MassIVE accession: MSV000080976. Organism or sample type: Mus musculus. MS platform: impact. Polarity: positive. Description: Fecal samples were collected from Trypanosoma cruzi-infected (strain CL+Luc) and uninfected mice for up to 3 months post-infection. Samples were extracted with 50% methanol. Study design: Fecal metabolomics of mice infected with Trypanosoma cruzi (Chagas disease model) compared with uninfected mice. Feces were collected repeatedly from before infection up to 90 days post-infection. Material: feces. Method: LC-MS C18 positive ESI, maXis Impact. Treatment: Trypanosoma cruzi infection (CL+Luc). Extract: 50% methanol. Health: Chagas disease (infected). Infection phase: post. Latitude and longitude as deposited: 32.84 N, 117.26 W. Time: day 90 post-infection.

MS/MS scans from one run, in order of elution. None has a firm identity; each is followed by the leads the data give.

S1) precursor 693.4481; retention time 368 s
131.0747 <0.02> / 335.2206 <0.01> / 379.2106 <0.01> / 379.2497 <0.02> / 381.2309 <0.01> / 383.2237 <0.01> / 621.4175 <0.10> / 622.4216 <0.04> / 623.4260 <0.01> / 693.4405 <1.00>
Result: Ion formula probably C33H66NaO13+. This ion alone may not settle the call. (p = 0.52).
Peaks: 693.4405: C33H66NaO13+ (precursor); 621.4175: C30H62NaO11+ loss of C3H4O2; 381.2309: C21H33O6+

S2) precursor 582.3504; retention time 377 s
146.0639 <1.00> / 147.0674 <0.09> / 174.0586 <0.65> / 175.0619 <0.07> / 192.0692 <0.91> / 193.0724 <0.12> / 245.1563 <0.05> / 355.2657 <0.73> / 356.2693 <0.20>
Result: Ion formula probably C34H48NO7+. This scan alone may not settle the call. Some main peaks are unassigned, so the spectrum may be mixed.

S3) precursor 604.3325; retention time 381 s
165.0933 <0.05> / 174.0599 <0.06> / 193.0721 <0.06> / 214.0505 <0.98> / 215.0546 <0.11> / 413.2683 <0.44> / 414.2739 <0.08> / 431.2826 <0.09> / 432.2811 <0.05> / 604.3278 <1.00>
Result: Ion formula probably C34H47NNaO7+. This ion alone may not settle the call. (p = 0.53).
Peaks: 604.3278: C34H47NNaO7+ (precursor); 193.0721: C7H13O6+; 165.0933: C10H13O2+

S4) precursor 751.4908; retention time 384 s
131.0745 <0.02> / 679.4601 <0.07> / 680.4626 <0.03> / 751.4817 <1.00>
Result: Ion formula probably C36H72NaO14+. This ion alone may not settle the call. (p = 0.75).
Peaks: 751.4817: C36H72NaO14+ (precursor); 679.4601: C33H68NaO12+ loss of C3H4O2

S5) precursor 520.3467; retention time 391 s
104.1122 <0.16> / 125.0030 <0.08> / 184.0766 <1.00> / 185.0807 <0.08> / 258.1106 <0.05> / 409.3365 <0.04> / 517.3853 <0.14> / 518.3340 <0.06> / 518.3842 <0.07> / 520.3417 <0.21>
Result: Ion C26H51NO7P+, likely [M+H]+ of C26H50NO7P; structure open. Class: Glycerophospholipids. This scan alone may not settle the call. (p = 0.84).
Peaks: 520.3417: C26H51NO7P+ (precursor); 409.3365: C25H45O4+; 258.1106: C8H21NO6P+; 184.0766: C12H10NO+

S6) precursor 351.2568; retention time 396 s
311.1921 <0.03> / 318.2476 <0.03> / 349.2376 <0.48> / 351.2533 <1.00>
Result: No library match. Tentative formulas, best first: C21H35O4+ 0.30; C22H31N4+ 0.16.

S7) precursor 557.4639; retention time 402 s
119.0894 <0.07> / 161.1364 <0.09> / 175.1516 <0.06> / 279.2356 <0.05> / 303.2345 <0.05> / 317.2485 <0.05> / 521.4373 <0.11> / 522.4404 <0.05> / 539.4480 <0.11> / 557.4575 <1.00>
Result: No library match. Tentative formulas, best first: C33H65O4S+ 0.14.

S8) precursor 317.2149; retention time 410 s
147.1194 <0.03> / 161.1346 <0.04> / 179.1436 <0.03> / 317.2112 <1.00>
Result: Ion formula probably C20H29O3+. This scan alone may not settle the call. (p = 0.89).
Peaks: 317.2112: C20H29O3+ (precursor); 179.1436: C12H19O+; 161.1346: C12H17+
Candidates for C20H28O3 [M+H]+, with the chance of each: hydroxyretinoate, CC(C=CC1=C(C)C(O)CCC1(C)C)=CC=CC(C)=CC(=O)O (10%); C=CC1(C)CC2CCC3C(C)(C(=O)O)CCCC3(C)C2=CC1=O (3%); CC(C=CC1=C(C)CC(O)CC1(C)C)=CC=CC(C)=CC(=O)O (3%); not listed (84%)
